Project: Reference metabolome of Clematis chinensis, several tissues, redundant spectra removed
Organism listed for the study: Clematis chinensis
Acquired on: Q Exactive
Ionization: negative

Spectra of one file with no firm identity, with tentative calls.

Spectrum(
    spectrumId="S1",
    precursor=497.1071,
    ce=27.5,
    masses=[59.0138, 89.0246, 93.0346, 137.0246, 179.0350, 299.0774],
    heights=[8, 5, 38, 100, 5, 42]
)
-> Fragment formulas: 299.0774 C13H15O8-, 137.0246 C7H5O3-, 93.0346 C6H5O-, 59.0138 C2H3O2-. Tentatively O=C(OCC1OC(OC2(CO)OC(CO)C(O)C2O)C(O)C(O)C1O)c1ccc(O)cc1 or a related isomer (C19H26O13, [M+Cl]-). (p = 0.54)

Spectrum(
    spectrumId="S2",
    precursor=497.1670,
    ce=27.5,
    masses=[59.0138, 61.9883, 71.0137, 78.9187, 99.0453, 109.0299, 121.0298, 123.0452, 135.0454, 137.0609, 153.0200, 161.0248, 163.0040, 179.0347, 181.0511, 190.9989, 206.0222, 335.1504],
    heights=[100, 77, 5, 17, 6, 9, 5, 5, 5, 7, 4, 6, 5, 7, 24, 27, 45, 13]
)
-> Ion formula probably C23H29O12-. (p = 0.59)

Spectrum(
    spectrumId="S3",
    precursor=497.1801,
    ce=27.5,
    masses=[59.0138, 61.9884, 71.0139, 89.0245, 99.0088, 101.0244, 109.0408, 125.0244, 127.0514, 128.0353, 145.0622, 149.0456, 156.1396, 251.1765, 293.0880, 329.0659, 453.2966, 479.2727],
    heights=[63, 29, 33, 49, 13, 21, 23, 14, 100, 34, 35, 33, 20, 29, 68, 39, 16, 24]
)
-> Peaks explained: 329.0659 C11H18ClO9-, 293.0880 C11H17O9-, 89.0245 C3H5O3-, 59.0138 C2H3O2-. Ion formula probably C21H34ClO11-. (p = 0.80)
